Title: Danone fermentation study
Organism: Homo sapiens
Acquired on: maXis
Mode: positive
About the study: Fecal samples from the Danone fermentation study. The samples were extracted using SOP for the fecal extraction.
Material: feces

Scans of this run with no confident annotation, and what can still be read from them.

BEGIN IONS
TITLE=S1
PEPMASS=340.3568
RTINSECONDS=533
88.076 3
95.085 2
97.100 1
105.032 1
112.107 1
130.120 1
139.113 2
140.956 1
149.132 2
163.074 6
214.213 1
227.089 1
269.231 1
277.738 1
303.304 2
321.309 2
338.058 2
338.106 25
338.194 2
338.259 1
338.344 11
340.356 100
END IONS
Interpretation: Best ion formula, uncertain: C22H46NO+. This spectrum alone may not be enough to confirm it.

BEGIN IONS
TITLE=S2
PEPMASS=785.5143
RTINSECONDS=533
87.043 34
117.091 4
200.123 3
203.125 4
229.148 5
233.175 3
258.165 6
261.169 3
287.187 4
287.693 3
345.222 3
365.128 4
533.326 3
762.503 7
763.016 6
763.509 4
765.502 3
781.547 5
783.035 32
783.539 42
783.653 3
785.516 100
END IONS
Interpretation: Fragments with one fitting formula: 117.091 C6H13O2+, 87.043 C4H7O2+. No formula scored well. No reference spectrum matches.

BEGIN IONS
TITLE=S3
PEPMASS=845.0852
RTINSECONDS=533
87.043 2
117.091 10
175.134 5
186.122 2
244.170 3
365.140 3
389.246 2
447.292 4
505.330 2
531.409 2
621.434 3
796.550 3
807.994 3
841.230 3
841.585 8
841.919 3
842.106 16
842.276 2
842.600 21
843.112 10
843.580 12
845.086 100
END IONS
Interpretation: Fragments with one fitting formula: 117.091 C6H13O2+, 87.043 C4H7O2+. No formula scored well. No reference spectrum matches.

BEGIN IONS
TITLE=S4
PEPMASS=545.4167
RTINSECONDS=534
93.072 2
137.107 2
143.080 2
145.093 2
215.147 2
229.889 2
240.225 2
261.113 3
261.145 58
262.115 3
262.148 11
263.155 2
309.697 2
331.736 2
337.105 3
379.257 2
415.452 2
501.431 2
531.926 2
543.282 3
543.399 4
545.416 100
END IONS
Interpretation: Best ion formula, uncertain: C34H57O5+. A better scan would help confirm this.

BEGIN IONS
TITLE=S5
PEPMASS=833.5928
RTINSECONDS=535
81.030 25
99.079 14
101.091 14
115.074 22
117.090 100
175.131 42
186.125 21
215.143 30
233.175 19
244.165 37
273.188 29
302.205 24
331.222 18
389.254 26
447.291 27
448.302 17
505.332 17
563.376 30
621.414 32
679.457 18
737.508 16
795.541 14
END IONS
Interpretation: No formula scored well. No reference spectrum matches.

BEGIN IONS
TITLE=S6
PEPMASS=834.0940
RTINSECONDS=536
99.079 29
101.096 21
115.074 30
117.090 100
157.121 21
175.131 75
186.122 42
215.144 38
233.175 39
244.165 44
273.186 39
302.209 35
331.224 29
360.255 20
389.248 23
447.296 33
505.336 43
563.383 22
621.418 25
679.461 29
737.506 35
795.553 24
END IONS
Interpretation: Fragments with one fitting formula: 157.121 C9H17O2+, 101.096 C6H13O+. No formula scored well. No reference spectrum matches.

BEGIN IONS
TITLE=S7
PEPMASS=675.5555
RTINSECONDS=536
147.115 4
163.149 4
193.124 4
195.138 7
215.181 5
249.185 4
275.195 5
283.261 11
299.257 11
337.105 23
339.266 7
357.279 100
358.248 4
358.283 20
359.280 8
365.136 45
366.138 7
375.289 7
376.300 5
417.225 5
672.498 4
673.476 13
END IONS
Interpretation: Best ion formula, uncertain: C42H75O6+. A better scan would help confirm this.

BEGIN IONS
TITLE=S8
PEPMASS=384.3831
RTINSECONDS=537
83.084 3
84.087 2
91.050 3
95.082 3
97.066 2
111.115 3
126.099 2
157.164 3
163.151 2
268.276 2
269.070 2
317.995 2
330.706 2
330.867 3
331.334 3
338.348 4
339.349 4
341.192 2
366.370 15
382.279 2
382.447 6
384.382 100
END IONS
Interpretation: Neutral losses: H2O to 366.370. Fragments: 366.370 C24H48NO+, 331.334 C24H43+, 111.115 C8H15+. Composition C24H50NO2+; not identified further.

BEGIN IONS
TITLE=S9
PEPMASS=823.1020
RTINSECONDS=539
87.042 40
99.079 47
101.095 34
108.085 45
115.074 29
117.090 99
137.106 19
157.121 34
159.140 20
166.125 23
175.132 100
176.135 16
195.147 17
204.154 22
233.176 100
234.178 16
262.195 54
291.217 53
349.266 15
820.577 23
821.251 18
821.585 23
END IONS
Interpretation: Fragments with one fitting formula: 157.121 C9H17O2+, 137.106 C8H13N2+, 117.090 C6H13O2+. No formula scored well. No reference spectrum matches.

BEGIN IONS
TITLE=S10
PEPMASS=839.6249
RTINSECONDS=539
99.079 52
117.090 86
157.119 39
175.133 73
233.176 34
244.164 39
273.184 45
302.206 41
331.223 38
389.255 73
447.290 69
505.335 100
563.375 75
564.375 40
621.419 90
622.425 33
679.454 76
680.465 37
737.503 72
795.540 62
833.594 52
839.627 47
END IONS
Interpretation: No formula scored well. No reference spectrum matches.

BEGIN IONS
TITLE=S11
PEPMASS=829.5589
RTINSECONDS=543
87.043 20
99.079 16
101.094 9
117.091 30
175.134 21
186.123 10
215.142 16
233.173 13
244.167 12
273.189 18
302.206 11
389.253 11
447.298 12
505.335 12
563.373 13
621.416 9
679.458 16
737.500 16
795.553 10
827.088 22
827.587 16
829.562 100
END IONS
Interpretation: Fragments with one fitting formula: 87.043 C4H7O2+. No formula scored well. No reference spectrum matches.

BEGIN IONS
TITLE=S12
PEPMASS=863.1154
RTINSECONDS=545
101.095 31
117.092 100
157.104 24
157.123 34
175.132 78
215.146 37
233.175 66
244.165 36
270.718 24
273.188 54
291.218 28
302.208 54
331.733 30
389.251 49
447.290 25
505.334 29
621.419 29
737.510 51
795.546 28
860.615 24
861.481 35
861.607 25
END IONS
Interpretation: No formula scored well. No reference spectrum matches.

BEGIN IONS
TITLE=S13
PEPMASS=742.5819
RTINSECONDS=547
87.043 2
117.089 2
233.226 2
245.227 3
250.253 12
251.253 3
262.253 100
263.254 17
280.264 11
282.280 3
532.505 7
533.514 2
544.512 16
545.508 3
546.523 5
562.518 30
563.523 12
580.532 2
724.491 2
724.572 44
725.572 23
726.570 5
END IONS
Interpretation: Composition C42H80NO9+; not identified further. A better scan would help confirm this.

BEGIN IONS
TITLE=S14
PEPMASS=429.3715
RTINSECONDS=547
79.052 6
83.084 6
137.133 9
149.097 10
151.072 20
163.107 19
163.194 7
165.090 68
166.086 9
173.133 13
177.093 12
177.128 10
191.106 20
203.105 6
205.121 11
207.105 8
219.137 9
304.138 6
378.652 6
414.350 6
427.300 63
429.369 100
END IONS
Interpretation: Peaks explained: 205.121 C13H17O2+, 191.106 C12H15O2+, 165.090 C10H13O2+. Best ion formula, uncertain: C29H49O2+.

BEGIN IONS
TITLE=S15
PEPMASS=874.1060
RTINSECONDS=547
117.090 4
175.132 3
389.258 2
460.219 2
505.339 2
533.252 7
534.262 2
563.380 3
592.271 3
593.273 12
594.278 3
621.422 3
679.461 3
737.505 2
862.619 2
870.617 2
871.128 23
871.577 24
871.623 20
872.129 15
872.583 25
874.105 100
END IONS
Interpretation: No formula scored well. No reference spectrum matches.

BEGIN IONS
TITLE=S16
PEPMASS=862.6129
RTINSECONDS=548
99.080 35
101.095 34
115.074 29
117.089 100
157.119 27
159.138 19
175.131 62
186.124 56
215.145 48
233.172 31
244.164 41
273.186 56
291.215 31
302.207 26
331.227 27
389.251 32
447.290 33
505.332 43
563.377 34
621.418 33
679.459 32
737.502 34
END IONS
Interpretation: Fragments with one fitting formula: 115.074 C6H11O2+, 99.080 C6H11O+. No formula scored well. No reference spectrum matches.

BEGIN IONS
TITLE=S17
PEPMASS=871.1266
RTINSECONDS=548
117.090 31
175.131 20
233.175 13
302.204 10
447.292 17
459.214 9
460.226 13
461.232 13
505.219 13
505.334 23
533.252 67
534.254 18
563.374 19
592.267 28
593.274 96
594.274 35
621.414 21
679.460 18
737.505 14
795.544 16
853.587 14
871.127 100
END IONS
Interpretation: Fragments with one fitting formula: 117.090 C6H13O2+. No formula scored well. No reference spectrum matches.

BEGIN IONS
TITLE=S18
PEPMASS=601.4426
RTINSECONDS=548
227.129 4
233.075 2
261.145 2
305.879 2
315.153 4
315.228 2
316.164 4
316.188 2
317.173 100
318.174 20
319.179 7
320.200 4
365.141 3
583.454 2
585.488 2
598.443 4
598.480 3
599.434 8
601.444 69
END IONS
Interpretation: Best ion formula, uncertain: C37H61O6+. A better scan would help confirm this.

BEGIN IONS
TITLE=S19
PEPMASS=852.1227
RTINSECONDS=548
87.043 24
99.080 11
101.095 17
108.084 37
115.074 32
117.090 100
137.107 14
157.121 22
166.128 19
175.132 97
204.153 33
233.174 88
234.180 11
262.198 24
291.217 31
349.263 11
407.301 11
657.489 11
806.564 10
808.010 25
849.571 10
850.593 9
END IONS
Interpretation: Fragments with one fitting formula: 117.090 C6H13O2+, 87.043 C4H7O2+. No formula scored well. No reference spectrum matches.

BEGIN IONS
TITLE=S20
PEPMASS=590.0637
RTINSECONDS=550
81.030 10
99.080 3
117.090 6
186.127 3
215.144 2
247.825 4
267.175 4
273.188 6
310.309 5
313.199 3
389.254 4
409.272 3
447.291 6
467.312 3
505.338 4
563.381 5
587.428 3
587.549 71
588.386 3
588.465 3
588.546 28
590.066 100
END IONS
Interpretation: Reads as inorganic or metal-containing ion.

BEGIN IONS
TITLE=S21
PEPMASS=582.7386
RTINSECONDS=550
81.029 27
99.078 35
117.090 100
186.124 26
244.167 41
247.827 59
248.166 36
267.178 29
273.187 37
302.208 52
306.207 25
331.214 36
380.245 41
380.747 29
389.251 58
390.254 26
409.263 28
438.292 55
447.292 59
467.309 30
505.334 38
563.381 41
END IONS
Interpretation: Fragments with one fitting formula: 117.090 C6H13O2+. No formula scored well. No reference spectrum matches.

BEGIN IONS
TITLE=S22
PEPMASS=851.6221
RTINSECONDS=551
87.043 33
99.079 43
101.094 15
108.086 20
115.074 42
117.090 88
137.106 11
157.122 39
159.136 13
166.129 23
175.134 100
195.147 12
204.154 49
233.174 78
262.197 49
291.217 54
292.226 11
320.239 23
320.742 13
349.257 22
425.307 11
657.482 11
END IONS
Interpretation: Fragments with one fitting formula: 137.106 C8H13N2+, 87.043 C4H7O2+. No formula scored well. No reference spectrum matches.
